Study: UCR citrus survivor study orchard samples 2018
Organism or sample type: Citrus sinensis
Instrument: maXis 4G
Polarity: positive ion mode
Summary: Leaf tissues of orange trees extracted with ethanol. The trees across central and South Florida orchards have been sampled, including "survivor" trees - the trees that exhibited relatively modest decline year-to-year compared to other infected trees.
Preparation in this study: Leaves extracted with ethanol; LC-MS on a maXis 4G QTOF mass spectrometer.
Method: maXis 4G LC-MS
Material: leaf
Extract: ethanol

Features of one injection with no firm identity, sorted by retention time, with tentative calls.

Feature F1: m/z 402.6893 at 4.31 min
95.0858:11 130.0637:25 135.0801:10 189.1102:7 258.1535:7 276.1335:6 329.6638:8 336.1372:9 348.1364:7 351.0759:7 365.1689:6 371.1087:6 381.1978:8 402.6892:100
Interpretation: Fragments with one fitting formula: 95.0858 C7H11+.

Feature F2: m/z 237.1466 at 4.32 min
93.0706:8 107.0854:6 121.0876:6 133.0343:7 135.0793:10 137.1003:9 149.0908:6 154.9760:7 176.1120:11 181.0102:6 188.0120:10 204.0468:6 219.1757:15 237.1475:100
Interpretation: Ion formula C12H22NaO3+; adduct and structure open. Another ion of the same compound would help confirm this.

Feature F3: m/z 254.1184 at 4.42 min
105.0334:100[C7H5O+ (loss of C9H11NO)] 106.0373:11 254.1193:20[C16H16NO2+ precursor]
Interpretation: Ion formula C16H16NO2+; adduct and structure open. This scan alone may not settle the call. (p = 0.97)

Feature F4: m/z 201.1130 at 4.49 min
81.0705:8[C6H9+ (loss of C4H8O4)] 85.0643:9[C5H9O+ (loss of C5H8O3)] 95.0490:46[C6H7O+ (loss of C4H10O3)] 109.0643:16[C7H9O+ (loss of C3H8O3)] 113.0608:9 123.0432:47[C7H7O2+ (loss of C3H10O2)] 127.0748:44[C7H11O2+ (loss of C3H6O2)] 141.0566:9 141.0909:58[C8H13O2+ (loss of C2H4O2)] 155.0706:100[C8H11O3+ (loss of C2H6O)] 169.0878:66 173.0819:21[C8H13O4+ (loss of C2H4)] 182.1252:17 183.1312:8
Interpretation: Ion formula probably C10H17O4+. This scan alone may not settle the call. (p = 0.88)

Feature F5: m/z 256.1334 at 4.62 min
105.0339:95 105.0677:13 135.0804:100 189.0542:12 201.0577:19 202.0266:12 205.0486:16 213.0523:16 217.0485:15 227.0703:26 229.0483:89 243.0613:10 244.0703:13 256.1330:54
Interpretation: Ion formula probably C16H18NO2+. This scan alone may not settle the call.

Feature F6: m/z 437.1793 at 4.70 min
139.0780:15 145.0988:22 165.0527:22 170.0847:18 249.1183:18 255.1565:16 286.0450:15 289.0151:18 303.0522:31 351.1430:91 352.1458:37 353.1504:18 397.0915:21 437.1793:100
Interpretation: Ion formula probably C20H30NaO9+. This scan alone may not settle the call.

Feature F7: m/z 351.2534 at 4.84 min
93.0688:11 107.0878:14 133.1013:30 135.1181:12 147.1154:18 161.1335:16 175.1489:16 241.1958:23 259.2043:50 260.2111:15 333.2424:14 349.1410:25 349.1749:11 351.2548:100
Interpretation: Ion formula C21H35O4+; adduct and structure open. This scan alone may not settle the call.

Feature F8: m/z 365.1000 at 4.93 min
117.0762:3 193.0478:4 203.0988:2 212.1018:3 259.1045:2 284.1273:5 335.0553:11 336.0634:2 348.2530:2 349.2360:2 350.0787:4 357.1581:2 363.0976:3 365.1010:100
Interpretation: Ion formula probably C19H18NaO6+. This scan alone may not settle the call.

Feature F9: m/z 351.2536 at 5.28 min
79.0539:12[C6H7+] 93.0707:16[C7H9+] 119.0857:11[C9H11+] 135.1177:14[C10H15+] 145.0997:11 149.1315:14 159.1168:10[C12H15+ (loss of C9H20O4)] 161.1337:20 175.1488:10[C13H19+ (loss of C8H16O4)] 241.1978:16 259.2067:52[C18H27O+ (loss of C3H8O3)] 260.2109:14 349.1431:24 351.2549:100[C21H35O4+ precursor]
Interpretation: A weak lead: MG 18:4, C21H34O4, [M+H]+. (p = 0.69)

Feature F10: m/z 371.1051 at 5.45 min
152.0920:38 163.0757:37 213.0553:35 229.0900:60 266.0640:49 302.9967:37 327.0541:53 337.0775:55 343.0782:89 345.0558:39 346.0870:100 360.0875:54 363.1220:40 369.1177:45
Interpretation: Fragments with one fitting formula: 152.0920 C5H14NO4+.

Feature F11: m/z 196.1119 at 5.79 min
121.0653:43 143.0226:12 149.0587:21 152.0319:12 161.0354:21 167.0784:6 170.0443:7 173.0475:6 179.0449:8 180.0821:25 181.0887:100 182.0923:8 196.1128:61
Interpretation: Ion formula probably C14H14N+.

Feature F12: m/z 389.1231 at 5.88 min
245.0812:3[C14H13O4+ (loss of C6H8O4)] 285.0757:3[C16H13O5+ (loss of C4H8O3)] 301.0358:3[C15H9O7+ (loss of C5H12O)] 313.0692:8 316.0539:3 331.0807:18[C17H15O7+ (loss of C3H6O)] 332.0845:3 343.0772:3 356.0908:10[C19H16O7+•] 357.0884:3 359.0778:7[C18H15O8+ (loss of C2H6)] 373.0923:5[C19H17O8+ (loss of CH4)] 374.0975:4 389.1234:100[C20H21O8+ precursor]
Interpretation: Likely Artemetin, COc1ccc(-c2oc3cc(OC)c(OC)c(O)c3c(=O)c2OC)cc1OC or a close isomer (C20H20O8, [M+H]+). Likely class: Flavonoids. This scan alone may not settle the call. (p = 0.79).
Ranked candidates for C20H20O8 [M+H]+: Artemetin, COc1ccc(-c2oc3cc(OC)c(OC)c(O)c3c(=O)c2OC)cc1OC 0.23; COc1cc(OC)cc(-c2oc3cc(OC)c(O)c(OC)c3c(=O)c2OC)c1 0.04; Myricetin 3,7,3',4',5'-O-Methylether, COc1cc(O)c2c(=O)c(OC)c(-c3cc(OC)c(OC)c(OC)c3)oc2c1 0.03; not listed 0.70

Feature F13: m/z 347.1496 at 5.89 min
85.0651:18[C5H9O+] 175.0382:17[C10H7O3+ (loss of C9H16O3)] 191.0355:5 199.0747:6[C13H11O2+ (loss of C6H12O4)] 203.0694:5 227.0714:56[C14H11O3+ (loss of C5H12O3)] 228.0740:6 245.0820:100[C14H13O4+ (loss of C5H10O2)] 246.0840:12 329.1405:41 330.1438:11 345.0982:8
Interpretation: Ion C19H23O6+, likely [M+H]+ of C19H22O6; structure open. Likely class: Coumarins and derivatives. This scan alone may not settle the call. (p = 0.79).
Ranked candidates for C19H22O6 [M+H]+: CC1(C)Oc2ccc3ccc(=O)oc3c2C(O)C1OC1CCCCO1 0.25; CC(C)CC(=O)OC1C(O)c2c(ccc3ccc(=O)oc23)OC1(C)C 0.15; CCC(C)C(=O)OC1C(O)c2c(ccc3ccc(=O)oc23)OC1(C)C 0.05; CCC(C)C(=O)OC1c2c(ccc3ccc(=O)oc23)OC(C)(C)C1O 0.03; not listed 0.52

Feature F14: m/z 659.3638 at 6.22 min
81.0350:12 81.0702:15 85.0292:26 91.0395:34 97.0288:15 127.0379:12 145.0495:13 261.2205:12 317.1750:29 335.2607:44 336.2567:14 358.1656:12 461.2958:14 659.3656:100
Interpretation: Ion formula C33H55O13+; adduct and structure open. This scan alone may not settle the call.

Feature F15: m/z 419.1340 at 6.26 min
165.0552:3[C9H9O3+] 313.0333:2 328.0546:4 331.0430:2 343.0825:3[C18H15O7+ (loss of C3H8O2)] 346.0646:5 361.0900:7 371.0763:7[C19H15O8+ (loss of C2H8O)] 386.0993:3 389.0864:44[C19H17O9+ (loss of C2H6)] 390.0899:10 403.1000:2 404.1104:6[C20H20O9+•] 419.1347:100[C21H23O9+ precursor]
Interpretation: [M+H]+ of C21H22O9; a weak lead is 7-Hydroxy-3,3',4',5,6,8-hexamethoxyflavone, COc1ccc(-c2oc3c(OC)c(O)c(OC)c(OC)c3c(=O)c2OC)cc1OC or something close to it. Likely class: Flavonoids. (p = 0.53).
Ranked candidates for C21H22O9 [M+H]+: COc1ccc(-c2oc3c(OC)c(OC)c(OC)c(O)c3c(=O)c2OC)cc1OC 0.30; Natsudaidain, COc1ccc(-c2oc3c(OC)c(OC)c(OC)c(OC)c3c(=O)c2O)cc1OC 0.07; 7-Hydroxy-3,3',4',5,6,8-hexamethoxyflavone, COc1ccc(-c2oc3c(OC)c(O)c(OC)c(OC)c3c(=O)c2OC)cc1OC 0.05; Gardenin A, COc1cc(-c2cc(=O)c3c(O)c(OC)c(OC)c(OC)c3o2)cc(OC)c1OC 0.03; not listed 0.55

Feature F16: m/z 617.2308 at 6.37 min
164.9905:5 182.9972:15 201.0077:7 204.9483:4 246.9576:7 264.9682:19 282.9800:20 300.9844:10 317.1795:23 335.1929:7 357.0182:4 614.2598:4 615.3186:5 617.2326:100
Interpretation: Candidate ion formulas, none certain: C26H41N4O9S2+ (score 0.11, explains 85%).

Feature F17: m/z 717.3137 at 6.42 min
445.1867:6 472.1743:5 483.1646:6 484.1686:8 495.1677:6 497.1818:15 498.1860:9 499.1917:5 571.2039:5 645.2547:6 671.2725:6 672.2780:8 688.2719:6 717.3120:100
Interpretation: Losses from the precursor: C2H6O to 671.2725.

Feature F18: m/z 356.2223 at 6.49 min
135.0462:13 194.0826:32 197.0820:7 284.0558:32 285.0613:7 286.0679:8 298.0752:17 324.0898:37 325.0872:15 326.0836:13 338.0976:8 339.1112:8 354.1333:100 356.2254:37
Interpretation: Ion formula probably C22H30NO3+. This scan alone may not settle the call. Some main peaks are unassigned, so the spectrum may be mixed.

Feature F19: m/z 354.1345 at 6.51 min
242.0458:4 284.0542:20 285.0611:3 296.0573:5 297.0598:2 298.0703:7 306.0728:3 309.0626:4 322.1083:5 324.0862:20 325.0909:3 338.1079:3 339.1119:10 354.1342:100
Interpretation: Ion formula C20H20NO5+; adduct and structure open.

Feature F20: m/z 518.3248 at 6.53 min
93.0679:9 104.1077:44[C5H14NO+] 166.0619:11[C9H10O3+•] 184.0759:92[C12H10NO+] 200.0849:10 259.0966:57[C15H15O4+] 265.0834:11[C10H18O6P+] 269.1187:9 353.2723:9 388.0342:11 428.1093:9 462.1513:9 511.2561:10 518.3243:100[C26H49NO7P+ precursor]
Interpretation: A weak lead: LPC 18:3, C26H48NO7P, [M+H]+. (p = 0.58)

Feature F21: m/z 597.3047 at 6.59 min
109.1015:9[C8H13+] 209.0882:6 245.1205:7 269.2104:21[C16H29O3+] 287.0588:6 337.2746:100[C21H37O3+] 338.2756:12 349.1336:18 350.1457:13 353.1595:8 359.1252:7 359.1682:16 444.0975:7 595.2471:7
Interpretation: A weak lead: LPI 18:2, C27H49O12P, [M+H]+. This scan alone may not settle the call. (p = 0.59)

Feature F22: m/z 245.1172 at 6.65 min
85.1025:4 107.0701:3[C4H11O3+ (loss of C11H6)] 131.0475:11 145.0016:3 170.0564:3 176.0433:3 178.0476:3 181.1217:3 187.0391:7[C11H7O3+ (loss of C4H10)] 189.0548:38[C11H9O3+ (loss of C4H8)] 190.0726:5 201.0895:4 204.0875:4 245.1178:100[C15H17O3+ precursor]
Interpretation: [M+H]+ of C15H16O3; best candidate, uncertain: Osthole, COc1ccc2ccc(=O)oc2c1CC=C(C)C. Likely class: Coumarins and derivatives. (p = 0.58).
Ranked candidates: Osthole, COc1ccc2ccc(=O)oc2c1CC=C(C)C as [M+H]+ 0.58; 7-methoxy-8-pent-2-enylchromen-2-one, CCC=CCc1c(OC)ccc2ccc(=O)oc12 as [M+H]+ 0.04; Osthol, COc1ccc2ccc(=O)oc2c1CCC(C)(C)O as [M+H-H2O]+ 0.03; not listed 0.35

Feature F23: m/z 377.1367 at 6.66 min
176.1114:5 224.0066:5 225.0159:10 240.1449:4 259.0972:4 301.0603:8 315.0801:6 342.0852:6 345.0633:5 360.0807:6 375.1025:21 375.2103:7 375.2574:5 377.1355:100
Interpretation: Ion formula probably C21H22NaO5+.

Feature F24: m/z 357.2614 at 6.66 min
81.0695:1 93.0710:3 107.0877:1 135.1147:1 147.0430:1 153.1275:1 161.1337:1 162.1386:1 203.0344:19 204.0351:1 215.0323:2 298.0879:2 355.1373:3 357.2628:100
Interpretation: Ion formula probably C18H38NaO5+. Another ion of the same compound would help confirm this.

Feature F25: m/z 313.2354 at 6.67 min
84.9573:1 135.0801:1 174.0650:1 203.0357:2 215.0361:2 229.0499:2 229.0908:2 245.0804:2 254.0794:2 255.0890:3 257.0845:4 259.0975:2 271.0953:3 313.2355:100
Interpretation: Ion formula C16H34NaO4+; adduct and structure open. Another ion of the same compound would help confirm this.

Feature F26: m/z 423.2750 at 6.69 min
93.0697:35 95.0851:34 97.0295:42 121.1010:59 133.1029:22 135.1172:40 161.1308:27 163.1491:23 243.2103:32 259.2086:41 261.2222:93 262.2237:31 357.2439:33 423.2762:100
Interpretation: Ion formula C24H39O6+; adduct and structure open.

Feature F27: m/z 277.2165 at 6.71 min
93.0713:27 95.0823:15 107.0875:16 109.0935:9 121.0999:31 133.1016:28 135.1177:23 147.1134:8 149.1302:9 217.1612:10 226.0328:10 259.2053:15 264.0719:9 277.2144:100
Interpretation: Losses from the precursor: H2O to 259.2053. Fragments with one fitting formula: 133.1016 C10H13+.

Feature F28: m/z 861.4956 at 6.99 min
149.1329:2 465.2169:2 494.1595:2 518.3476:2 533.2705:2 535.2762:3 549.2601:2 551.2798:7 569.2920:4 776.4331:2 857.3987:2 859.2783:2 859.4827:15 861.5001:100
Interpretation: Fragments with one fitting formula: 149.1329 C11H17+.

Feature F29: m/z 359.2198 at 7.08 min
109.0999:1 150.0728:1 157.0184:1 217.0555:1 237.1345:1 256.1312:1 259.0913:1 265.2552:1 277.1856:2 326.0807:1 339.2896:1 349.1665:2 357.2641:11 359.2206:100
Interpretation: Ion formula probably C20H32NaO4+. This scan alone may not settle the call.
